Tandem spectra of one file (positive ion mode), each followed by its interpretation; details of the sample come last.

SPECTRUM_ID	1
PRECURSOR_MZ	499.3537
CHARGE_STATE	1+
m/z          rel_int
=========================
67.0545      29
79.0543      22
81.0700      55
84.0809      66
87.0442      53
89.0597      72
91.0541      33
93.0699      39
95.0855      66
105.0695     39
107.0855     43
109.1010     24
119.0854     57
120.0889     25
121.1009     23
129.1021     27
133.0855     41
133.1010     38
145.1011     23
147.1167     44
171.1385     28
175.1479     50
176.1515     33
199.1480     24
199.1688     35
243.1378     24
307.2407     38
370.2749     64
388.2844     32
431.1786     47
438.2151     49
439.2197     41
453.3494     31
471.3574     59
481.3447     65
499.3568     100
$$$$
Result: Precursor loses H2O to 481.3447, CH2O2 to 453.3494. Low-mass fragments fit 171.1385 C10H19O2+, 147.1167 C11H15+, 145.1011 C11H13+, 129.1021 C6H13N2O+, 121.1009 C9H13+, 119.0854 C9H11+, 109.1010 C8H13+, 107.0855 C8H11+, 105.0695 C8H9+, 95.0855 C7H11+, 93.0699 C7H9+, 91.0541 C7H7+, 89.0597 C4H9O2+, 87.0442 C4H7O2+, 84.0809 C5H10N+, 81.0700 C6H9+, 79.0543 C6H7+, 67.0545 C5H7+. Commonly read as 91.0541 (benzyl or tropylium), 89.0597 (polyethylene glycol unit), 84.0809 (lysine or pipecolate immonium), though other structures fit. Eluted at 5.6 min.

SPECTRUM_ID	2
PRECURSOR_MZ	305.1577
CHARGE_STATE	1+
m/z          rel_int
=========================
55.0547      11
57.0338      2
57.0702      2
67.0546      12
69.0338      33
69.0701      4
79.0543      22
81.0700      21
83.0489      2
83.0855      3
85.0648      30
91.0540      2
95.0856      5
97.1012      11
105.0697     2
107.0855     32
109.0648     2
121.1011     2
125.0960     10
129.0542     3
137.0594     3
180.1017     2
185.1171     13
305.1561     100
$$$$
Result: Low-mass fragments fit 125.0960 C8H13O+, 121.1011 C9H13+, 109.0648 C7H9O+, 107.0855 C8H11+, 105.0697 C8H9+, 97.1012 C7H13+, 95.0856 C7H11+, 91.0540 C7H7+, 85.0648 C5H9O+, 83.0855 C6H11+, 83.0489 C5H7O+, 81.0700 C6H9+, 79.0543 C6H7+, 69.0701 C5H9+, 69.0338 C4H5O+, 67.0546 C5H7+, 57.0702 C4H9+, 57.0338 C3H5O+, 55.0547 C4H7+. Tentative formulas, best first: C14H25O7+ (98% of fragment height). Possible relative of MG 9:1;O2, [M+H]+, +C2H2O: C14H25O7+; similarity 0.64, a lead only. Eluted at 5.6 min.

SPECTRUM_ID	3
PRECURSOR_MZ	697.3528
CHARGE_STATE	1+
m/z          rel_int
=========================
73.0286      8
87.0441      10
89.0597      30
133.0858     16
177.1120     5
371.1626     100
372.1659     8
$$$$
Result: Low-mass fragments fit 89.0597 C4H9O2+, 87.0441 C4H7O2+, 73.0286 C3H5O2+. Commonly read as 89.0597 (polyethylene glycol unit), though other structures fit. Tentative formulas, best first: C34H53N2O13+ (91% of fragment height). Eluted at 5.6 min.

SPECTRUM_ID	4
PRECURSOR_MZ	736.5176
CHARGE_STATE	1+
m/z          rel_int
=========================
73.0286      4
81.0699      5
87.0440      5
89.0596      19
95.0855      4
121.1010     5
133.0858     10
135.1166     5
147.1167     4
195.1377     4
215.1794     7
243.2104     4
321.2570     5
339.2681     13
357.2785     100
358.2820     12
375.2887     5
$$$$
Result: Low-mass fragments fit 89.0596 C4H9O2+, 87.0440 C4H7O2+, 81.0699 C6H9+. Commonly read as 89.0596 (polyethylene glycol unit), though other structures fit. Eluted at 5.7 min.

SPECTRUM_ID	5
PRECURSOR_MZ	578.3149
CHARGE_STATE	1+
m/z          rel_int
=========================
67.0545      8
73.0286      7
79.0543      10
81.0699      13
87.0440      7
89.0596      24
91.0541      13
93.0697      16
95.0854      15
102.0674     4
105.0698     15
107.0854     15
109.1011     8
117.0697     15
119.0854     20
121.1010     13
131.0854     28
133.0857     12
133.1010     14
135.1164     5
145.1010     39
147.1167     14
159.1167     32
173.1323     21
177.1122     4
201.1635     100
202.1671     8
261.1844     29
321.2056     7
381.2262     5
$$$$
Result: Likely formula C27H44O12 ([M+NH4]+, ion C27H48NO12+). Eluted at 5.7 min.
Assigned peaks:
- 67.0545 C5H7+
- 73.0286 C3H5O2+
- 79.0543 C6H7+
- 81.0699 C6H9+
- 87.0440 C4H7O2+
- 89.0596 C4H9O2+
- 91.0541 C7H7+
- 93.0697 C7H9+
- 95.0854 C7H11+
- 105.0698 C8H9+
- 107.0854 C8H11+
- 109.1011 C8H13+
- 117.0697 C9H9+
- 119.0854 C9H11+
- 121.1010 C9H13+
- 131.0854 C10H11+
- 135.1164 C10H15+
- 145.1010 C11H13+
- 147.1167 C11H15+
- 159.1167 C12H15+
- 173.1323 C13H17+
- 177.1122 C8H17O4+
- 201.1635 C15H21+
- 261.1844 C17H25O2+
- 321.2056 C19H29O4+
- 381.2262 C21H33O6+ (loss of C6H15NO6)

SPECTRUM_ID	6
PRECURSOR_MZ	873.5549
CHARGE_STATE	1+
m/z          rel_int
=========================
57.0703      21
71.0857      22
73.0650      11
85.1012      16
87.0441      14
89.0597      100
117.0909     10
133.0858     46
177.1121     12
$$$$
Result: Low-mass fragments fit 117.0909 C6H13O2+, 89.0597 C4H9O2+, 87.0441 C4H7O2+, 85.1012 C6H13+, 73.0650 C4H9O+, 71.0857 C5H11+, 57.0703 C4H9+. Commonly read as 89.0597 (polyethylene glycol unit), though other structures fit. Eluted at 5.9 min.

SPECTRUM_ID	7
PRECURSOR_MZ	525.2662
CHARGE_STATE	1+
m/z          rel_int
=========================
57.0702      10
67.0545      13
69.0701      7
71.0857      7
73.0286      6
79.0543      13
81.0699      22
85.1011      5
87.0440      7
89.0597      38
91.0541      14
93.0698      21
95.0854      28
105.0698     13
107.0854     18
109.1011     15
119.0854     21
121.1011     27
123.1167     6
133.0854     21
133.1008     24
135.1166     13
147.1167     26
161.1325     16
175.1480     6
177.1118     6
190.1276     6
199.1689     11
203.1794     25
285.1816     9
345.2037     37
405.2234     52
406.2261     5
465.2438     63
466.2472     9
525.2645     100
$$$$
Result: Precursor loses C2H4O2 to 465.2438, C6H12O6 to 345.2037. Low-mass fragments fit 161.1325 C12H17+, 147.1167 C11H15+, 135.1166 C10H15+, 123.1167 C9H15+, 121.1011 C9H13+, 119.0854 C9H11+, 109.1011 C8H13+, 107.0854 C8H11+, 105.0698 C8H9+, 95.0854 C7H11+, 93.0698 C7H9+, 91.0541 C7H7+, 89.0597 C4H9O2+, 87.0440 C4H7O2+, 85.1011 C6H13+, 81.0699 C6H9+, 79.0543 C6H7+, 73.0286 C3H5O2+, 71.0857 C5H11+, 69.0701 C5H9+, 67.0545 C5H7+, 57.0702 C4H9+. Commonly read as 91.0541 (benzyl or tropylium), 89.0597 (polyethylene glycol unit), though other structures fit. Tentative formulas, best first: C25H42NaO10+ (100% of fragment height). Eluted at 6.0 min.

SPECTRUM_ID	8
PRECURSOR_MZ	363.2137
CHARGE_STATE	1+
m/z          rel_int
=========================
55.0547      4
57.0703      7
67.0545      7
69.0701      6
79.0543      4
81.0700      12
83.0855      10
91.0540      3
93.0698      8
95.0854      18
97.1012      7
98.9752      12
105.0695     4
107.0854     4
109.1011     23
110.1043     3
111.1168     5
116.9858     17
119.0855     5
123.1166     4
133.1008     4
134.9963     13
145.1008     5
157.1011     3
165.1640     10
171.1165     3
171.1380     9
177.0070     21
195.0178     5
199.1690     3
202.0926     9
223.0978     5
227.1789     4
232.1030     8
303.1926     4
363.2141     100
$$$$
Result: Ion formula probably C19H32NaO5+. This ion alone may not settle the call. Eluted at 6.0 min.
Assigned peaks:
- 55.0547 C4H7+
- 57.0703 C4H9+
- 67.0545 C5H7+
- 69.0701 C5H9+
- 79.0543 C6H7+
- 81.0700 C6H9+
- 83.0855 C6H11+
- 91.0540 C7H7+
- 93.0698 C7H9+
- 95.0854 C7H11+
- 97.1012 C7H13+
- 105.0695 C8H9+
- 107.0854 C8H11+
- 109.1011 C8H13+
- 111.1168 C8H15+
- 119.0855 C9H11+
- 123.1166 C9H15+
- 145.1008 C11H13+
- 157.1011 C12H13+
- 165.1640 C12H21+ (loss of C7H11NaO5)
- 171.1165 C13H15+ (loss of C6H17NaO5)
- 171.1380 C10H19O2+ (loss of C9H13NaO3)
- 199.1690 C12H23O2+ (loss of C7H9NaO3)
- 227.1789 C17H23+ (loss of C2H9NaO5)
- 303.1926 C17H28NaO3+ (loss of C2H4O2)
- 363.2141 C19H32NaO5+ precursor

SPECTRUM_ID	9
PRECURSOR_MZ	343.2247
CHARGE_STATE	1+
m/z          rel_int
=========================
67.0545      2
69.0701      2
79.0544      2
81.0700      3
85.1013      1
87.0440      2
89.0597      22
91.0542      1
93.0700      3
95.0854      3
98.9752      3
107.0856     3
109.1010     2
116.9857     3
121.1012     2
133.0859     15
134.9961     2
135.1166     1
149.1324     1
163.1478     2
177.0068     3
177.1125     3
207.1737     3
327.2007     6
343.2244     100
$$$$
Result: Likely formula C20H32O3 ([M+Na]+, ion C20H32NaO3+). Eluted at 6.1 min.
Chance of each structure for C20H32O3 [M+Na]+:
- CC(CC=C1C(C)C(=O)CC2C(C)(C)CCCC12C)CC(=O)O 0.19
- none of these 0.81
Assigned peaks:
- 67.0545 C5H7+
- 69.0701 C5H9+
- 79.0544 C6H7+
- 81.0700 C6H9+
- 85.1013 C6H13+
- 87.0440 C4H7O2+
- 91.0542 C7H7+
- 93.0700 C7H9+
- 95.0854 C7H11+
- 107.0856 C8H11+
- 109.1010 C8H13+
- 121.1012 C9H13+
- 135.1166 C10H15+
- 149.1324 C11H17+ (loss of C9H15NaO3)
- 163.1478 C12H19+ (loss of C8H13NaO3)
- 207.1737 C14H23O+ (loss of C6H9NaO2)
- 343.2244 C20H32NaO3+ precursor

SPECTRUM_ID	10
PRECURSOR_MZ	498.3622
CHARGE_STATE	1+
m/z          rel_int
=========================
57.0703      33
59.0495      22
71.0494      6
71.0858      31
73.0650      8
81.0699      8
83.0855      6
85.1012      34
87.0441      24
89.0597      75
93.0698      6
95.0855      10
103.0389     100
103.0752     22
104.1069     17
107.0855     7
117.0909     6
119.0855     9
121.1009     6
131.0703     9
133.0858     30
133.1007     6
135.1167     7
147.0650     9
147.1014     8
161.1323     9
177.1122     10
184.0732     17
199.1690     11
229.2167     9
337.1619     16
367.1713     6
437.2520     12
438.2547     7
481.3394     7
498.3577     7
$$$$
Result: [M+NH4]+ of C24H48O9; a weak lead is CCCCCCCCCCOCCOCCOCCOCCOCCOCCOCC(=O)O or something close to it. Eluted at 6.2 min.
Chance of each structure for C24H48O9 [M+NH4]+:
- CCCCCCCCCCOCCOCCOCCOCCOCCOCCOCC(=O)O 0.56
- none of these 0.44
Assigned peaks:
- 57.0703 C4H9+
- 59.0495 C3H7O+
- 71.0494 C4H7O+
- 71.0858 C5H11+
- 73.0650 C4H9O+
- 81.0699 C6H9+
- 83.0855 C6H11+
- 85.1012 C6H13+
- 87.0441 C4H7O2+
- 89.0597 C4H9O2+
- 93.0698 C7H9+
- 95.0855 C7H11+
- 103.0389 C4H7O3+
- 103.0752 C5H11O2+
- 107.0855 C8H11+
- 117.0909 C6H13O2+
- 119.0855 C9H11+
- 121.1009 C9H13+
- 131.0703 C6H11O3+
- 135.1167 C10H15+
- 147.0650 C6H11O4+
- 147.1014 C7H15O3+
- 161.1323 C12H17+
- 177.1122 C8H17O4+
- 184.0732 C9H12O4+•
- 199.1690 C12H23O2+
- 229.2167 C14H29O2+
- 498.3577 C24H52NO9+ precursor

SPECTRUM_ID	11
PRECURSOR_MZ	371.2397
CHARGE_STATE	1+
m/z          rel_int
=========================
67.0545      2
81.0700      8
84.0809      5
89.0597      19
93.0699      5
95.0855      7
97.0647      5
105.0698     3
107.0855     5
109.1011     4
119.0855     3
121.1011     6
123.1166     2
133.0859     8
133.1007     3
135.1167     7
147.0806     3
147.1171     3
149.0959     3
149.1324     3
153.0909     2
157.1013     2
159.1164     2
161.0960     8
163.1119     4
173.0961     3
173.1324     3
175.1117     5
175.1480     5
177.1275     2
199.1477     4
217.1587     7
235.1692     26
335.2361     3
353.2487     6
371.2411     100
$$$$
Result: Low-mass fragments fit 173.1324 C13H17+, 163.1119 C11H15O+, 159.1164 C12H15+, 157.1013 C12H13+, 149.1324 C11H17+, 149.0959 C10H13O+, 147.1171 C11H15+, 135.1167 C10H15+, 123.1166 C9H15+, 121.1011 C9H13+, 119.0855 C9H11+, 109.1011 C8H13+, 107.0855 C8H11+, 105.0698 C8H9+, 97.0647 C6H9O+, 95.0855 C7H11+, 93.0699 C7H9+, 89.0597 C4H9O2+, 84.0809 C5H10N+, 81.0700 C6H9+, 67.0545 C5H7+. Commonly read as 89.0597 (polyethylene glycol unit), 84.0809 (lysine or pipecolate immonium), though other structures fit. Eluted at 6.2 min.

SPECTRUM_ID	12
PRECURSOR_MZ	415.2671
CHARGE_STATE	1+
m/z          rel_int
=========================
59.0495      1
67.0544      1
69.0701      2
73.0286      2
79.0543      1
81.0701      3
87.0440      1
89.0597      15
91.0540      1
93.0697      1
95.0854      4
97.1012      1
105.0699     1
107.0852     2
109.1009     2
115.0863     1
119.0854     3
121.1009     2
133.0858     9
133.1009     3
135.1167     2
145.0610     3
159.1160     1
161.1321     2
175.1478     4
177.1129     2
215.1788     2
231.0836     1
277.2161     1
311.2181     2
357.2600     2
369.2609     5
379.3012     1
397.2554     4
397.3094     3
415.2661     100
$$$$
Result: Precursor loses CH2O2 to 369.2609. Low-mass fragments fit 161.1321 C12H17+, 159.1160 C12H15+, 145.0610 C5H9N2O3+, 135.1167 C10H15+, 121.1009 C9H13+, 119.0854 C9H11+, 115.0863 C5H11N2O+, 109.1009 C8H13+, 107.0852 C8H11+, 105.0699 C8H9+, 95.0854 C7H11+, 93.0697 C7H9+, 91.0540 C7H7+, 89.0597 C4H9O2+, 87.0440 C4H7O2+, 81.0701 C6H9+, 73.0286 C3H5O2+, 69.0701 C5H9+, 67.0544 C5H7+, 59.0495 C3H7O+. Commonly read as 89.0597 (polyethylene glycol unit), though other structures fit. Tentative formulas, best first: C18H35N6O5+ (96% of fragment height). Eluted at 6.2 min.

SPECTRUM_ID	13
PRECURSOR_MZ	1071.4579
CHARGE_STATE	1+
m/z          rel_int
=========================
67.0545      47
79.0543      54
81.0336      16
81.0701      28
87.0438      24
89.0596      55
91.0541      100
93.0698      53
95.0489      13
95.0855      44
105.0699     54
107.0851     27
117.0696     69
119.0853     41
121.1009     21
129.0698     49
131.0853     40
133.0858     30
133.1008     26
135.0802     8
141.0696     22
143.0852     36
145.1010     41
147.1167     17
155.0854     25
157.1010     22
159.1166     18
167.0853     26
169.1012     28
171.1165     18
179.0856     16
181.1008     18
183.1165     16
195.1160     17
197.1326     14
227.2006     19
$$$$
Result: Low-mass fragments fit 171.1165 C13H15+, 169.1012 C13H13+, 159.1166 C12H15+, 157.1010 C12H13+, 155.0854 C12H11+, 147.1167 C11H15+, 145.1010 C11H13+, 143.0852 C11H11+, 141.0696 C11H9+, 135.0802 C9H11O+, 131.0853 C10H11+, 129.0698 C10H9+, 121.1009 C9H13+, 119.0853 C9H11+, 117.0696 C9H9+, 107.0851 C8H11+, 105.0699 C8H9+, 95.0855 C7H11+, 95.0489 C6H7O+, 93.0698 C7H9+, 91.0541 C7H7+, 89.0596 C4H9O2+, 87.0438 C4H7O2+, 81.0701 C6H9+, 81.0336 C5H5O+, 79.0543 C6H7+, 67.0545 C5H7+. Commonly read as 91.0541 (benzyl or tropylium), 89.0596 (polyethylene glycol unit), though other structures fit. Eluted at 6.2 min.

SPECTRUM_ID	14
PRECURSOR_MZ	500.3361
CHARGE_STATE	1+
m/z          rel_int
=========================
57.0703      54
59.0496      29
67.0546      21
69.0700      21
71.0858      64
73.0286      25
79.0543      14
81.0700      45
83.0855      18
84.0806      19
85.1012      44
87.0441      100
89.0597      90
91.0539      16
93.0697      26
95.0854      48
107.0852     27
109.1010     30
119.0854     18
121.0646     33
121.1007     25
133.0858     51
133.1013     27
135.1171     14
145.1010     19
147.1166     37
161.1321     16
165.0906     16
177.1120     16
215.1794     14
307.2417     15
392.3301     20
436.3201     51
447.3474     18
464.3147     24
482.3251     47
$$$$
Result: Ion formula probably C30H46NO5+. Eluted at 6.9 min.
Assigned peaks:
- 57.0703 C4H9+
- 59.0496 C3H7O+
- 67.0546 C5H7+
- 69.0700 C5H9+
- 71.0858 C5H11+
- 73.0286 C3H5O2+
- 79.0543 C6H7+
- 81.0700 C6H9+
- 83.0855 C6H11+
- 84.0806 C5H10N+
- 85.1012 C6H13+
- 87.0441 C4H7O2+
- 91.0539 C7H7+
- 93.0697 C7H9+
- 95.0854 C7H11+
- 107.0852 C8H11+
- 109.1010 C8H13+
- 119.0854 C9H11+
- 121.0646 C8H9O+
- 121.1007 C9H13+
- 135.1171 C10H15+
- 145.1010 C11H13+
- 147.1166 C11H15+
- 161.1321 C12H17+
- 165.0906 C10H13O2+
- 215.1794 C16H23+
- 307.2417 C23H31+ (loss of C7H15NO5)
- 392.3301 C28H42N+ (loss of C2H4O5)
- 436.3201 C29H42NO2+ (loss of CH2O2 + H2O)
- 464.3147 C30H42NO3+ (loss of 2 H2O)
- 482.3251 C30H44NO4+ (loss of H2O)

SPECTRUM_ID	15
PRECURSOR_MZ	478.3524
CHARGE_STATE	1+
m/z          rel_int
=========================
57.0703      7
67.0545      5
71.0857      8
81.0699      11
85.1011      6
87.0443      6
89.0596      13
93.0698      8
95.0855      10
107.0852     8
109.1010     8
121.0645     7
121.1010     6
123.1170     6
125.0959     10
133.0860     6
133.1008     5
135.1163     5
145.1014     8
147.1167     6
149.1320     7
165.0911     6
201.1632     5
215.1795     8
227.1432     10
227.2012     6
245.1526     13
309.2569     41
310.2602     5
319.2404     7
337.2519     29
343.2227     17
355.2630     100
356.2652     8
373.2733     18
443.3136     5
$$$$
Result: The ion is C28H48NO5+. Eluted at 6.9 min.

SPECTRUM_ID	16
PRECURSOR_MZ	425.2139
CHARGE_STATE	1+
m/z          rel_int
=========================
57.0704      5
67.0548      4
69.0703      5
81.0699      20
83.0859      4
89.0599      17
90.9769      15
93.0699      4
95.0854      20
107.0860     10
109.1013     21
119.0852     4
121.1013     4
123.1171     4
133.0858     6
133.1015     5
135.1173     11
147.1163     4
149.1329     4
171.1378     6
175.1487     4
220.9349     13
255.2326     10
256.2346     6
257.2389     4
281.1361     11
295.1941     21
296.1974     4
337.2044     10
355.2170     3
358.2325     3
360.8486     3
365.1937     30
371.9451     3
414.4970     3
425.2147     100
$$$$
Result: Ion formula probably C20H34NaO8+. Eluted at 7.1 min.
Assigned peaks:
- 57.0704 C4H9+
- 67.0548 C5H7+
- 69.0703 C5H9+
- 81.0699 C6H9+
- 83.0859 C6H11+
- 89.0599 C4H9O2+
- 93.0699 C7H9+
- 95.0854 C7H11+
- 107.0860 C8H11+
- 109.1013 C8H13+
- 119.0852 C9H11+
- 121.1013 C9H13+
- 123.1171 C9H15+
- 135.1173 C10H15+
- 147.1163 C11H15+
- 149.1329 C11H17+
- 171.1378 C10H19O2+
- 175.1487 C13H19+
- 255.2326 C16H31O2+ (loss of C4H3NaO6)
- 281.1361 C13H22NaO5+ (loss of C7H12O3)
- 365.1937 C18H30NaO6+ (loss of C2H4O2)
- 425.2147 C20H34NaO8+ precursor

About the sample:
Organism or sample type: Homo sapiens
Instrument: Q Exactive
Study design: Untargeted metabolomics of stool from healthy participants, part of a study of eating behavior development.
Material: stool
Extract: ethanol-water (9:1)
Method: C18 RP-UHPLC, Q Exactive, positive mode
Clinical group: healthy
Project: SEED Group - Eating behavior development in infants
